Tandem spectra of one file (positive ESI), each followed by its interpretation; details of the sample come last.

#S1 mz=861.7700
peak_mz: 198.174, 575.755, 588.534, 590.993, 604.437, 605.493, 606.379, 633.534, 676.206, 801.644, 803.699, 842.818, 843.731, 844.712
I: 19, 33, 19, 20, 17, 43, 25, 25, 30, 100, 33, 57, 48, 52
Ion formula probably C53H101N2O6+. Another ion of the same compound would help confirm this. RT = 27.4 min

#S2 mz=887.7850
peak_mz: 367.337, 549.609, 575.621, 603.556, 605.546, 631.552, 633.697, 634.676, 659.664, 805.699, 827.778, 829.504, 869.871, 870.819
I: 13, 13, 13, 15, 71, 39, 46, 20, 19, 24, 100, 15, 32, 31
Ion formula probably C55H103N2O6+. Another ion of the same compound would help confirm this. RT = 27.4 min

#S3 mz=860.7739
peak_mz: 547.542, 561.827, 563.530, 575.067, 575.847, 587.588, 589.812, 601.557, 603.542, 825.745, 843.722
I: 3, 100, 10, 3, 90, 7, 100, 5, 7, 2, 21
Ion formula probably C54H102NO6+. Some main peaks are unassigned, so the spectrum may be mixed. RT = 27.6 min

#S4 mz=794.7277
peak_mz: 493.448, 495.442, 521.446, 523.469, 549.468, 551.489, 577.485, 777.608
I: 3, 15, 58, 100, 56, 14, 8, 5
Ion formula C49H96NO6+; adduct and structure open. RT = 27.5 min

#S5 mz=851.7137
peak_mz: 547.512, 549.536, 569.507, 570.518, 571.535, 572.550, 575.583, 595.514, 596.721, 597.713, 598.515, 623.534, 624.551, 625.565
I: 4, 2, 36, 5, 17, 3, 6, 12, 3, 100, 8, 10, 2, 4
Ion formula C53H96NaO6+; adduct and structure open. A better scan would help confirm this. RT = 27.4 min

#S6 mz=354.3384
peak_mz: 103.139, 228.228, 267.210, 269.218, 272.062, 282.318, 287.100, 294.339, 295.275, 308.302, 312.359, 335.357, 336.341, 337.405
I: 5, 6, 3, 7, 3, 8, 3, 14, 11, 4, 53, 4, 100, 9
Ion formula probably C22H44NO2+. Some main peaks are unassigned, so the spectrum may be mixed. RT = 27.7 min

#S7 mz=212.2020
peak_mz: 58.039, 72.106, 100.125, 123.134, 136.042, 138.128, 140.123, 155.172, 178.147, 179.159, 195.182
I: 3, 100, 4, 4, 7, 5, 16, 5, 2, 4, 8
Ion formula probably C13H26NO+. Some main peaks are unassigned, so the spectrum may be mixed. RT = 27.6 min

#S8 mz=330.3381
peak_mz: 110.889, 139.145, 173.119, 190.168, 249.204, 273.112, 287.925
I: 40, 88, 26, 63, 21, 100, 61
Ion formula probably C20H44NO2+. Some main peaks are unassigned, so the spectrum may be mixed. RT = 27.6 min

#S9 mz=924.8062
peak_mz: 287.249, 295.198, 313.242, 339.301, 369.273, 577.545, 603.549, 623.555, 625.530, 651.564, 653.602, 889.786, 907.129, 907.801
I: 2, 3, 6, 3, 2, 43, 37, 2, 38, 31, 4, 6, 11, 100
annotation: -, -, -, -, -, -, -, -, -, C43H73NO3+•, -, -, -, C59H105NO5+•
Ion formula probably C59H106NO6+. RT = 27.7 min

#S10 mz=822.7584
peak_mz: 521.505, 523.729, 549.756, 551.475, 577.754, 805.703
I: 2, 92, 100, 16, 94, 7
Ion formula probably C51H100NO6+. RT = 27.8 min

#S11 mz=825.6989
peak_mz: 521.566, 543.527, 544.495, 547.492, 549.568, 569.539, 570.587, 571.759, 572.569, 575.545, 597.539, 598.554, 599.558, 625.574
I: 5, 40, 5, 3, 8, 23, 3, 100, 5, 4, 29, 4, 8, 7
Ion formula C51H94NaO6+; adduct and structure open. A better scan would help confirm this. Some main peaks are unassigned, so the spectrum may be mixed. RT = 27.3 min

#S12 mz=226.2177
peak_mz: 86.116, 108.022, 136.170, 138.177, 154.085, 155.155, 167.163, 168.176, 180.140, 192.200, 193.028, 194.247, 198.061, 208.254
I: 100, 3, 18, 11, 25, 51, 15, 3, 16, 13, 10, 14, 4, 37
Ion formula probably C14H28NO+. A better scan would help confirm this. Some main peaks are unassigned, so the spectrum may be mixed. RT = 27.5 min

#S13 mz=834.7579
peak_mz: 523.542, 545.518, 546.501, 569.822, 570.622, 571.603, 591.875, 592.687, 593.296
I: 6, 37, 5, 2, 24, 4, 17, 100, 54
Ion formula probably C52H100NO6+. A better scan would help confirm this. RT = 27.8 min

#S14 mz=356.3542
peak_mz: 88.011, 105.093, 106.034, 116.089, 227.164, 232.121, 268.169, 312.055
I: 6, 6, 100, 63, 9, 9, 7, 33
Ion formula C22H46NO2+; adduct and structure open. Some main peaks are unassigned, so the spectrum may be mixed. RT = 27.4 min

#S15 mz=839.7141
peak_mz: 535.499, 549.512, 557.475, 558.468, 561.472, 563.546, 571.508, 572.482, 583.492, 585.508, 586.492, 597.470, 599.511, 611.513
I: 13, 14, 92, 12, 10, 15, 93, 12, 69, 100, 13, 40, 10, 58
Ion formula C52H96NaO6+; adduct and structure open. Another ion of the same compound would help confirm this. RT = 27.6 min

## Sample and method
Species: Homo sapiens
MS platform: LTQ Orbitrap Velos
Preparation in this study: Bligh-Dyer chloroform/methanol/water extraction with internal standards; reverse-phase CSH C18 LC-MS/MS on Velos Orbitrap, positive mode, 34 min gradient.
Time: 48 h
Treatment: viral protein NSP2 plasmid
Material: cells
Strain: HEK293T
Study: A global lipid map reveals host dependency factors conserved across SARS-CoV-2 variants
